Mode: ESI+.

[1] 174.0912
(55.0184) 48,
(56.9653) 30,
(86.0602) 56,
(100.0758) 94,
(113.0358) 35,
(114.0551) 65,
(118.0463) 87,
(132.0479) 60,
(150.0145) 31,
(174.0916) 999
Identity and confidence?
Likely formula C11H11NO ([M+H]+, ion C11H12NO+). RT 51 s.

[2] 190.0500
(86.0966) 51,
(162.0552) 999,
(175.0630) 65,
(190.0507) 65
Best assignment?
Likely formula C10H7NO3 ([M+H]+, ion C10H8NO3+). A better scan would help confirm this. Estimated probability 0.93. RT 52 s.
Candidates for C10H7NO3 [M+H]+, with the chance of each: Kynurenic acid, O=C(O)c1cc(=O)c2ccccc2[nH]1 (30%) | 8-hydroxy-2-quinolinecarboxylic acid, O=C(O)c1ccc2cccc(O)c2n1 (8%) | other (62%)
Peak assignments: 190.0507 C10H8NO3+ (precursor) | 162.0552 C9H8NO2+ (loss of CO)

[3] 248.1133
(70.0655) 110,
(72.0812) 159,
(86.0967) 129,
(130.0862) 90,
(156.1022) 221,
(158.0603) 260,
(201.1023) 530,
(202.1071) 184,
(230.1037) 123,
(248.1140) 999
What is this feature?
Tentative composition C10H18NO6+. Estimated probability 0.54. RT 61 s.
Peak assignments: 248.1140 C10H18NO6+ (precursor) | 158.0603 C10H8NO+ (loss of H10O5) | 156.1022 C8H14NO2+ (loss of C2H4O4) | 130.0862 C6H12NO2+ | 86.0967 C5H12N+ | 72.0812 C4H10N+ | 70.0655 C4H8N+

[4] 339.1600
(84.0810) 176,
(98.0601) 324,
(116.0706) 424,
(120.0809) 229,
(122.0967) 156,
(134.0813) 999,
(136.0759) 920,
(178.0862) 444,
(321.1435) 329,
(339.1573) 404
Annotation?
Low-mass fragments fit 136.0759 C8H10NO+, 134.0813 C5H12NO3+, 122.0967 C8H12N+, 120.0809 C8H10N+, 116.0706 C5H10NO2+, 98.0601 C5H8NO+, 84.0810 C5H10N+. Commonly read as 136.0759 (tyrosine immonium), 120.0809 (phenylalanine immonium), 84.0810 (lysine or pipecolate immonium), though other structures fit. Formula: undetermined. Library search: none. RT 49 s.

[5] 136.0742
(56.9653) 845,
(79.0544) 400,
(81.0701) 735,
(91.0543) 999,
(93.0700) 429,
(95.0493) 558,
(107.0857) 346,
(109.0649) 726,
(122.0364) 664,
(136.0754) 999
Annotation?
Low-mass fragments fit 109.0649 C7H9O+, 95.0493 C6H7O+, 93.0700 C7H9+, 91.0543 C7H7+, 81.0701 C6H9+, 79.0544 C6H7+. Commonly read as 91.0543 (benzyl or tropylium), though other structures fit. Formula: undetermined. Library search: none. RT 61 s.

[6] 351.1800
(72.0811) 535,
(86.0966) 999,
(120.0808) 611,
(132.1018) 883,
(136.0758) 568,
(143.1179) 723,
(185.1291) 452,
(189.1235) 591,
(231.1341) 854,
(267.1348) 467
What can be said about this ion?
Low-mass fragments fit 143.1179 C7H15N2O+, 136.0758 C8H10NO+, 120.0808 C8H10N+, 86.0966 C5H12N+, 72.0811 C4H10N+. Commonly read as 136.0758 (tyrosine immonium), 120.0808 (phenylalanine immonium), 86.0966 (leucine or isoleucine immonium), though other structures fit. Formula: undetermined. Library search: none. RT 50 s.

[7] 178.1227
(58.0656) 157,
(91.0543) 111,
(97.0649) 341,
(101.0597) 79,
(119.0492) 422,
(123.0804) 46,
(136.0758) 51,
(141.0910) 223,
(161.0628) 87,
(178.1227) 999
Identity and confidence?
Tentatively trimethyl(phenacyl)azanium, C[N+](C)(C)CC(=O)c1ccccc1 (C11H16NO, [M]+). Estimated probability 0.67. RT 46 s.
Candidates for C11H16NO [M]+, with the chance of each: trimethyl(phenacyl)azanium, C[N+](C)(C)CC(=O)c1ccccc1 (67%) | other (33%)
Peak assignments: 178.1227 C11H16NO+ (precursor) | 136.0758 C8H10NO+ (loss of C3H6) | 123.0804 C8H11O+ (loss of C3H5N) | 119.0492 C8H7O+ (loss of C3H9N) | 97.0649 C6H9O+ (loss of C5H7N) | 91.0543 C7H7+ (loss of C4H9NO) | 58.0656 C3H8N+

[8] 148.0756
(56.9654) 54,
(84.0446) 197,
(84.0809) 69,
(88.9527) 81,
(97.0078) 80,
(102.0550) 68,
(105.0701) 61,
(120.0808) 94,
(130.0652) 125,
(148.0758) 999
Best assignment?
Likely formula C9H9NO ([M+H]+, ion C9H10NO+). RT 62 s.

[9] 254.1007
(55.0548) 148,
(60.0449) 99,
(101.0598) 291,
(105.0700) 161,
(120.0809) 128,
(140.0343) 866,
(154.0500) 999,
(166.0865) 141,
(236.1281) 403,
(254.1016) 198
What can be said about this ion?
Likely formula C12H15NO5 ([M+H]+, ion C12H16NO5+). Estimated probability 0.79. RT 60 s.
Peak assignments: 254.1016 C12H16NO5+ (precursor) | 166.0865 C9H12NO2+ (loss of C3H4O3) | 154.0500 C7H8NO3+ | 140.0343 C6H6NO3+ | 120.0809 C8H10N+ | 105.0700 C8H9+ | 101.0598 C5H9O2+ | 60.0449 C2H6NO+ | 55.0548 C4H7+

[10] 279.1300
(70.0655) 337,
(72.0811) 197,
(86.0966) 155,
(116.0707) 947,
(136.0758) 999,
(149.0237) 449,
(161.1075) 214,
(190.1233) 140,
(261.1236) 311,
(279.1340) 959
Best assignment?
Low-mass fragments fit 136.0758 C8H10NO+, 116.0707 C5H10NO2+, 86.0966 C5H12N+, 72.0811 C4H10N+, 70.0655 C4H8N+. Commonly read as 136.0758 (tyrosine immonium), 86.0966 (leucine or isoleucine immonium), 70.0655 (proline immonium), though other structures fit. Formula: undetermined. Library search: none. RT 49 s.

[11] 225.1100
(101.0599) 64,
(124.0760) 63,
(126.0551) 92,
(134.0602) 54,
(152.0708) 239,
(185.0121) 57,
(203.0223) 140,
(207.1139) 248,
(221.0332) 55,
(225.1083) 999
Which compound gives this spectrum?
Low-mass fragments fit 152.0708 C8H10NO2+, 101.0599 C5H9O2+. Formula: undetermined. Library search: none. RT 45 s.

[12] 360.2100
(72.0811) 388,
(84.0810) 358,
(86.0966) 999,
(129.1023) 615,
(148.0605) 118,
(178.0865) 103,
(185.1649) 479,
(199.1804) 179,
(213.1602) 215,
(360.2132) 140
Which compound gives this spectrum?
Low-mass fragments fit 129.1023 C6H13N2O+, 86.0966 C5H12N+, 84.0810 C5H10N+, 72.0811 C4H10N+. Commonly read as 86.0966 (leucine or isoleucine immonium), 84.0810 (lysine or pipecolate immonium), though other structures fit. Formula: undetermined. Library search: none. RT 52 s.

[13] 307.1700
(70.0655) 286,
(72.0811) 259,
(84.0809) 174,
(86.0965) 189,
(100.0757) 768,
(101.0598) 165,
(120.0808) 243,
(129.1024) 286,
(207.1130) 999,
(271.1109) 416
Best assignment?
Low-mass fragments fit 129.1024 C6H13N2O+, 120.0808 C8H10N+, 101.0598 C5H9O2+, 100.0757 C5H10NO+, 86.0965 C5H12N+, 84.0809 C5H10N+, 72.0811 C4H10N+, 70.0655 C4H8N+. Commonly read as 120.0808 (phenylalanine immonium), 86.0965 (leucine or isoleucine immonium), 84.0809 (lysine or pipecolate immonium), though other structures fit. Formula: undetermined. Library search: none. RT 61 s.

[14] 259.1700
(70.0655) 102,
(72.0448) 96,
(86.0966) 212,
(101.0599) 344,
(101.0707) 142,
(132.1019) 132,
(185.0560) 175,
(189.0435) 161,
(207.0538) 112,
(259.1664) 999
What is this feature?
Low-mass fragments fit 101.0599 C5H9O2+, 86.0966 C5H12N+, 70.0655 C4H8N+. Commonly read as 70.0655 (proline immonium), though other structures fit. Formula: undetermined. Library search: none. RT 54 s.

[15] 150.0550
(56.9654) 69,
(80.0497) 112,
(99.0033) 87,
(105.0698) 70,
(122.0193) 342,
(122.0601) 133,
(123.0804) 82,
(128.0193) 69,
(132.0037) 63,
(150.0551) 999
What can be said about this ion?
Likely formula C8H7NO2 ([M+H]+, ion C8H8NO2+). RT 48 s.

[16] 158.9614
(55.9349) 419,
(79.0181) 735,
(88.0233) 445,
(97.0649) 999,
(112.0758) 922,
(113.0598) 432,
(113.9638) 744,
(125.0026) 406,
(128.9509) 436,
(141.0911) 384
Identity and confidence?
Likely iron adduct ion: FeC3H5NO3+. A better scan would help confirm this. Estimated probability 0.95. RT 49 s.

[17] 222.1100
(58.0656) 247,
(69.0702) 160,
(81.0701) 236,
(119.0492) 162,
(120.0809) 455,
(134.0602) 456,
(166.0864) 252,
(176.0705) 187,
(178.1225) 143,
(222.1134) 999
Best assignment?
Low-mass fragments fit 81.0701 C6H9+, 69.0702 C5H9+, 58.0656 C3H8N+. Formula candidates: C10H17NNaO3+, score 0.14. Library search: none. RT 49 s.

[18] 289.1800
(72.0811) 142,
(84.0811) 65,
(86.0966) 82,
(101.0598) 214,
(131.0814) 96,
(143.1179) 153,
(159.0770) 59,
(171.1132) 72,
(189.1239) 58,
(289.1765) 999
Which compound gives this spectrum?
Low-mass fragments fit 143.1179 C7H15N2O+, 101.0598 C5H9O2+, 86.0966 C5H12N+, 84.0811 C5H10N+, 72.0811 C4H10N+. Commonly read as 86.0966 (leucine or isoleucine immonium), 84.0811 (lysine or pipecolate immonium), though other structures fit. Formula: undetermined. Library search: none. RT 53 s.

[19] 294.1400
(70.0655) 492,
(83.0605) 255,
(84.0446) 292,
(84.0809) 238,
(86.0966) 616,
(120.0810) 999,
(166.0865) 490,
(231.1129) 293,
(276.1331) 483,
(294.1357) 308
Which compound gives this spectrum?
Low-mass fragments fit 86.0966 C5H12N+, 84.0809 C5H10N+, 84.0446 C4H6NO+, 83.0605 C4H7N2+, 70.0655 C4H8N+. Commonly read as 86.0966 (leucine or isoleucine immonium), 84.0809 (lysine or pipecolate immonium), 84.0446 (glutamate or glutamine fragment), though other structures fit. Formula: undetermined. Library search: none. RT 62 s.

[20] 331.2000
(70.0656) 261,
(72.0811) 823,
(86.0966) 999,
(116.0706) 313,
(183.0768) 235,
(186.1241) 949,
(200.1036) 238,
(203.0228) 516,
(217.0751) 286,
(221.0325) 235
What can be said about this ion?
Low-mass fragments fit 116.0706 C5H10NO2+, 86.0966 C5H12N+, 72.0811 C4H10N+, 70.0656 C4H8N+. Commonly read as 86.0966 (leucine or isoleucine immonium), 70.0656 (proline immonium), though other structures fit. Formula: undetermined. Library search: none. RT 58 s.

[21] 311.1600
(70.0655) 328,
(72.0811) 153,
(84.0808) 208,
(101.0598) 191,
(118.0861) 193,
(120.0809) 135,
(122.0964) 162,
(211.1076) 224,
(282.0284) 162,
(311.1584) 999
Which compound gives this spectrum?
Tentative composition C15H23N2O5+. Estimated probability 0.57. RT 50 s.
Peak assignments: 311.1584 C15H23N2O5+ (precursor) | 211.1076 C10H15N2O3+ | 122.0964 C8H12N+ | 120.0809 C8H10N+ | 118.0861 C5H12NO2+ | 101.0598 C5H9O2+ | 84.0808 C5H10N+ | 72.0811 C4H10N+ | 70.0655 C4H8N+

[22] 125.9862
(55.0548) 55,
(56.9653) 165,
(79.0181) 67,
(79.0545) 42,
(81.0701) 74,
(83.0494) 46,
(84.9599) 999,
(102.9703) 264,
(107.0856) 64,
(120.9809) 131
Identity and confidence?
Likely calcium adduct ion: CaC3H4NO2+. Estimated probability 0.65. RT 46 s.

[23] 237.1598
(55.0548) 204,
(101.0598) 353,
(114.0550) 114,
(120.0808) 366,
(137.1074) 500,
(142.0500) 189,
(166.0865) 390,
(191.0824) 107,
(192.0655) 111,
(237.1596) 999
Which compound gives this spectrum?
Tentative composition C13H21N2O2+. A better scan would help confirm this. Estimated probability 0.81. RT 55 s.
Peak assignments: 237.1596 C13H21N2O2+ (precursor) | 166.0865 C9H12NO2+ (loss of C4H9N) | 137.1074 C8H13N2+ | 120.0808 C8H10N+ | 114.0550 C5H8NO2+ | 101.0598 C5H9O2+ | 55.0548 C4H7+

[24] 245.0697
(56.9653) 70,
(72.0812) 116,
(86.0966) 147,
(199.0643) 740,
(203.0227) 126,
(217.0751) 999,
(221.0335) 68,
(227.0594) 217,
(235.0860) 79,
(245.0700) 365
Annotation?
Reads as metal adduct ion. Estimated probability 0.85. RT 58 s.

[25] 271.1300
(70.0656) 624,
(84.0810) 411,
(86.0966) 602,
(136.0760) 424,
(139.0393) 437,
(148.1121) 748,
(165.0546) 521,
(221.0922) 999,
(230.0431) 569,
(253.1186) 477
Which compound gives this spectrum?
Tentative composition C12H19N2O5+. This ion alone may not settle the call. Estimated probability 0.64. RT 51 s.
Peak assignments: 253.1186 C12H17N2O4+ (loss of H2O) | 221.0922 C11H13N2O3+ (loss of CH6O2) | 165.0546 C9H9O3+ | 148.1121 C10H14N+ | 139.0393 C7H7O3+ | 136.0760 C8H10NO+ | 86.0966 C5H12N+ | 84.0810 C5H10N+ | 70.0656 C4H8N+

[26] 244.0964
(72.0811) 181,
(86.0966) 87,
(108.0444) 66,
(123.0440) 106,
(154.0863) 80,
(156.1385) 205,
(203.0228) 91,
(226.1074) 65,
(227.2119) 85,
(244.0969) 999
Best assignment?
Tentative composition C14H14NO3+. The call may need more than this one scan. RT 48 s.

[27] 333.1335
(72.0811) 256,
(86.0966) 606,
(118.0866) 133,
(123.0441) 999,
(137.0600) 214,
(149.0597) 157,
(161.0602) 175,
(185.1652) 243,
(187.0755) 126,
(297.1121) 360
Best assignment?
Mass differences fit 2 H2O to 297.1121, C6H10O4 to 187.0755. Low-mass fragments fit 123.0441 C7H7O2+, 118.0866 C5H12NO2+, 86.0966 C5H12N+, 72.0811 C4H10N+. Commonly read as 86.0966 (leucine or isoleucine immonium), though other structures fit. Formula: undetermined. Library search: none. RT 58 s.

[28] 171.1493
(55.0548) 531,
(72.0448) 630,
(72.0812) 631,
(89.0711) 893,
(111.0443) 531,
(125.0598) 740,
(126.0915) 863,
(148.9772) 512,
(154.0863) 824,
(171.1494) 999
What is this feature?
Tentative composition C9H19N2O+. A better scan would help confirm this. Estimated probability 0.69. RT 53 s.
Peak assignments: 171.1494 C9H19N2O+ (precursor) | 126.0915 C7H12NO+ (loss of C2H7N) | 89.0711 C3H9N2O+ (loss of C6H10) | 72.0812 C4H10N+ (loss of C5H9NO) | 72.0448 C3H6NO+ (loss of C6H13N) | 55.0548 C4H7+

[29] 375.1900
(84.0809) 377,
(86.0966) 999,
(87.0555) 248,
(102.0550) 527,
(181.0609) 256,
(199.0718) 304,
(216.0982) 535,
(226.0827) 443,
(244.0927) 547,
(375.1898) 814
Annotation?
Low-mass fragments fit 102.0550 C4H8NO2+, 87.0555 C3H7N2O+, 86.0966 C5H12N+, 84.0809 C5H10N+. Commonly read as 86.0966 (leucine or isoleucine immonium), 84.0809 (lysine or pipecolate immonium), though other structures fit. Formula: undetermined. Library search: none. RT 54 s.

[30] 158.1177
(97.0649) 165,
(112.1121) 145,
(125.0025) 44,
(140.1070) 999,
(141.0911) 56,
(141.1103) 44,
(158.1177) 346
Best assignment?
Tentative composition C8H16NO2+. A better scan would help confirm this. Estimated probability 0.87. RT 59 s.
Peak assignments: 158.1177 C8H16NO2+ (precursor) | 141.0911 C8H13O2+ (loss of NH3) | 140.1070 C8H14NO+ (loss of H2O) | 112.1121 C7H14N+ (loss of CH2O2) | 97.0649 C6H9O+ (loss of C2H7NO)

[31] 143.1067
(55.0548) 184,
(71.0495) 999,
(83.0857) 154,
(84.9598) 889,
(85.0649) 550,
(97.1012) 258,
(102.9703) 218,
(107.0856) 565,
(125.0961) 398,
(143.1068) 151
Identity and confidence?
Likely formula C8H14O2 ([M+H]+, ion C8H15O2+). Estimated probability 0.87. RT 48 s.
Peak assignments: 143.1068 C8H15O2+ (precursor) | 125.0961 C8H13O+ (loss of H2O) | 107.0856 C8H11+ (loss of 2 H2O) | 97.1012 C7H13+ (loss of CH2O2) | 85.0649 C5H9O+ (loss of C3H6O) | 83.0857 C6H11+ (loss of C2H4O2) | 71.0495 C4H7O+ (loss of C4H8O) | 55.0548 C4H7+ (loss of C4H8O2)

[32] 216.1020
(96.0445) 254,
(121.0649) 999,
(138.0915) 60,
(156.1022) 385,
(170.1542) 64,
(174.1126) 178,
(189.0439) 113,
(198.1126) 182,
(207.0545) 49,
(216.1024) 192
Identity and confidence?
Tentative composition C13H14NO2+. Estimated probability 0.70. RT 55 s.
Peak assignments: 216.1024 C13H14NO2+ (precursor) | 121.0649 C8H9O+ (loss of C5H5NO) | 96.0445 C5H6NO+

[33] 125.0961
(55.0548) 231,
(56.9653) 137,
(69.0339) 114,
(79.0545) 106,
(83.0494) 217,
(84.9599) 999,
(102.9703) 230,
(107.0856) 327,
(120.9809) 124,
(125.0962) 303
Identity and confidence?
Likely formula C8H12O ([M+H]+, ion C8H13O+). Some main peaks are unassigned, so the spectrum may be mixed. RT 50 s.

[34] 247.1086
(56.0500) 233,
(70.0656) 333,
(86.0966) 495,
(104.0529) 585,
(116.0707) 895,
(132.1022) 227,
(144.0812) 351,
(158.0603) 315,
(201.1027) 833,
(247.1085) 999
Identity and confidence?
Likely formula C13H14N2O3 ([M+H]+, ion C13H15N2O3+). Estimated probability 0.79. RT 51 s.
Peak assignments: 247.1085 C13H15N2O3+ (precursor) | 201.1027 C12H13N2O+ (loss of CH2O2) | 158.0603 C10H8NO+ (loss of C3H7NO2) | 144.0812 C10H10N+ | 116.0707 C5H10NO2+ | 70.0656 C4H8N+ | 56.0500 C3H6N+

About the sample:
Source: Homo sapiens
Mass spectrometer: Q Exactive
Extract: ethanol-water (9:1)
Clinical group: healthy
Material: feces
Method: C18 positive ESI, Q Exactive
Project: Amerindians UrbanizationGradient
Tags: feces, urine, skin, urban
Accession: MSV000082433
